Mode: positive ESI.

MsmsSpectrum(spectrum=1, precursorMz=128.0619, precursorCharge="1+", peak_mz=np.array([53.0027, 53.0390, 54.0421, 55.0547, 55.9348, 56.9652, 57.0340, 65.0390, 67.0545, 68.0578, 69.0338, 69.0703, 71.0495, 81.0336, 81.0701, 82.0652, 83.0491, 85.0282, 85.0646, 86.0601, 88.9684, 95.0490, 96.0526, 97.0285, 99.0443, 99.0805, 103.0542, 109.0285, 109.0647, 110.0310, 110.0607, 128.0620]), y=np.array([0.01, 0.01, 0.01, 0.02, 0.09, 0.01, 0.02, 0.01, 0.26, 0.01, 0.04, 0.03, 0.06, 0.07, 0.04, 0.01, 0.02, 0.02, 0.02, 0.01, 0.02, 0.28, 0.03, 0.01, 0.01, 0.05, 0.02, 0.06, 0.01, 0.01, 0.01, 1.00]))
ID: By mass alone: 67.0545 C5H7+, 65.0390 C5H5+. Elutes at 2.7 min.

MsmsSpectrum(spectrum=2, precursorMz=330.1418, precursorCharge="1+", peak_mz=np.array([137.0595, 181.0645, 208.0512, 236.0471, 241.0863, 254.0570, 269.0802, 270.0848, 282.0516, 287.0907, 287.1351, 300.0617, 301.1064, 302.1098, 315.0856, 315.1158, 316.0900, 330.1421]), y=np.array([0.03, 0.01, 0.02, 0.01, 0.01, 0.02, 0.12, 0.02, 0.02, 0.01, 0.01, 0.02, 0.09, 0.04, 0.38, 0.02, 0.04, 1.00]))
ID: Ion formula probably C15H21N3NaO4+. This ion alone may not settle the call. Elutes at 2.7 min.

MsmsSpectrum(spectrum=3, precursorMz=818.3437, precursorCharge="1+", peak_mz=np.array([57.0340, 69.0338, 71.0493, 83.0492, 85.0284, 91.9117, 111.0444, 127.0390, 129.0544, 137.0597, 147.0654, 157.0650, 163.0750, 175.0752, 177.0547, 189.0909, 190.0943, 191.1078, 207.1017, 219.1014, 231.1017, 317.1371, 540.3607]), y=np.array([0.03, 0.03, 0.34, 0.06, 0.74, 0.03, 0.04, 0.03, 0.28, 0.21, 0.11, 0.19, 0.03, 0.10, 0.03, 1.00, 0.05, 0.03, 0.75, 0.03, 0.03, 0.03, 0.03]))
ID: By mass alone: 147.0654 C6H11O4+, 137.0597 C8H9O2+, 129.0544 C6H9O3+, 85.0284 C4H5O2+, 83.0492 C5H7O+, 71.0493 C4H7O+. Elutes at 2.7 min.

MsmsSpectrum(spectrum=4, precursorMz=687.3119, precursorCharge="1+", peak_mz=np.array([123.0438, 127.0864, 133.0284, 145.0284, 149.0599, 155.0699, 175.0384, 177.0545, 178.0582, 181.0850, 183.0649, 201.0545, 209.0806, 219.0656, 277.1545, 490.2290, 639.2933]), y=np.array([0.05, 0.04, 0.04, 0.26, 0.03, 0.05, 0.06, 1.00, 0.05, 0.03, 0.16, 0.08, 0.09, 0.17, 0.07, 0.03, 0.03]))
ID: By mass alone: 155.0699 C8H11O3+, 123.0438 C7H7O2+. Formula candidates: C35H47N2O12+ (91% of fragment height). Elutes at 2.7 min.

MsmsSpectrum(spectrum=5, precursorMz=474.2917, precursorCharge="1+", peak_mz=np.array([60.0447, 72.0810, 86.0600, 86.0965, 111.0914, 112.0758, 118.0862, 139.0865, 140.0701, 157.0972, 157.1335, 159.1127, 173.1281, 177.0545, 181.0493, 185.1283, 187.1077, 201.1229, 205.1183, 221.0443, 225.1596, 226.1188, 242.1855, 252.1698, 253.1546, 270.1810, 272.1601, 308.0664, 309.0709, 318.2014, 323.0911, 324.0945, 339.2029, 375.2223, 457.2665, 474.2921]), y=np.array([0.12, 0.08, 0.14, 0.87, 0.05, 0.19, 0.17, 0.30, 0.05, 1.00, 0.86, 0.25, 0.06, 0.05, 0.05, 0.41, 0.10, 0.17, 0.90, 0.05, 0.57, 0.09, 0.08, 0.05, 0.17, 0.31, 0.09, 0.05, 0.05, 0.06, 0.39, 0.44, 0.06, 0.05, 0.05, 0.66]), assignment=["C2H6NO+", "C4H10N+", "C4H8NO+", "C5H12N+", "C6H11N2+", "C6H10NO+", "C5H12NO2+", "C7H11N2O+", "C7H10NO2+", "C7H13N2O2+", "C8H17N2O+", "C7H15N2O2+", "C8H17N2O2+", "C10H9O3+", "C9H9O4+", "C9H17N2O2+", "C8H15N2O3+", "C9H17N2O3+", "C8H17N2O4+", "C11H9O5+", "C12H21N2O2+", "C10H16N3O3+", "C12H24N3O2+", "C13H22N3O2+", "C13H21N2O3+", "C13H24N3O3+", "C12H22N3O4+", "", "", "C14H28N3O5+", "", "", "C16H27N4O4+", "C16H31N4O6+ (C5H9NO lost)", "C21H37N4O7+ (NH3 lost)", "C21H40N5O7+ precursor"])
ID: Likely formula C21H39N5O7 ([M+H]+, ion C21H40N5O7+). (p = 0.81). Elutes at 2.8 min.

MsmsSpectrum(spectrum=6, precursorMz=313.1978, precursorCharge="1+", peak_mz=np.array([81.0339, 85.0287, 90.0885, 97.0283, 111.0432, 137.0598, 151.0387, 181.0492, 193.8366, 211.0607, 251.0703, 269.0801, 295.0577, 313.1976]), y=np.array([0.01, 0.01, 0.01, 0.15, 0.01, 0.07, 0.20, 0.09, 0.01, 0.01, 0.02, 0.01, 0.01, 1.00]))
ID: By mass alone: 97.0283 C5H5O2+, 81.0339 C5H5O+. Elutes at 2.8 min.

MsmsSpectrum(spectrum=7, precursorMz=385.1260, precursorCharge="1+", peak_mz=np.array([79.0544, 107.0490, 112.0481, 121.0282, 124.0513, 125.0597, 137.0594, 151.0391, 162.0550, 167.0702, 175.0748, 177.0551, 201.0544, 217.0858, 231.0649, 260.8896, 261.0752, 309.1104, 353.1041, 368.1483, 385.1266]), y=np.array([0.13, 0.56, 0.03, 0.06, 0.03, 0.05, 0.19, 0.06, 0.05, 1.00, 0.06, 0.33, 0.12, 0.13, 0.66, 0.03, 0.04, 0.05, 0.04, 0.04, 0.34]), assignment=["C6H7+", "C7H7O+", "", "C7H5O2+", "", "C7H9O2+", "C8H9O2+", "C8H7O3+", "", "C9H11O3+", "C11H11O2+", "C10H9O3+", "C12H9O3+", "C13H13O3+", "C13H11O4+", "", "C14H13O5+", "", "", "", "C21H21O7+ precursor"])
ID: Likely formula C21H20O7 ([M+H]+, ion C21H21O7+). (p = 0.86). Elutes at 2.8 min.

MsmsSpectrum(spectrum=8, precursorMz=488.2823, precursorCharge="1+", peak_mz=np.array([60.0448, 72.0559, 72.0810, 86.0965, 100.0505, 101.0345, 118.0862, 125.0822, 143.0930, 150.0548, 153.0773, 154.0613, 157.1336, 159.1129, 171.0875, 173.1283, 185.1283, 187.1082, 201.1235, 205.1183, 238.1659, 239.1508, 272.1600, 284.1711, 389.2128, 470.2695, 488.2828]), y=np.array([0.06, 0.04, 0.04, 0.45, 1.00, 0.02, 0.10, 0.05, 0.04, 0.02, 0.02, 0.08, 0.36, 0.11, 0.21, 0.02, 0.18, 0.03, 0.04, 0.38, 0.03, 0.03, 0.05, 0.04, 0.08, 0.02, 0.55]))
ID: By mass alone: 171.0875 C6H11N4O2+, 159.1129 C7H15N2O2+, 157.1336 C8H17N2O+, 154.0613 C6H8N3O2+, 125.0822 C5H9N4+, 118.0862 C5H12NO2+, 100.0505 C3H6N3O+, 86.0965 C5H12N+, 60.0448 C2H6NO+. Elutes at 2.8 min.

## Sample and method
Source given for the study: C57BL/6N
MS platform: Q Exactive
Preparation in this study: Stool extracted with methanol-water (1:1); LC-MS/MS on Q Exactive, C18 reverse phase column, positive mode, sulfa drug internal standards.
Material: rodent bedding
Extract: methanol-water (1:1)
Latitude and longitude as deposited: 42.06 N, 87.67 W
Time: necropsy
Method: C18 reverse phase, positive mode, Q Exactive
Title: ONR Primary - Stool
Keywords: sleep, GNPS, ONR, Stool, Metabolomics
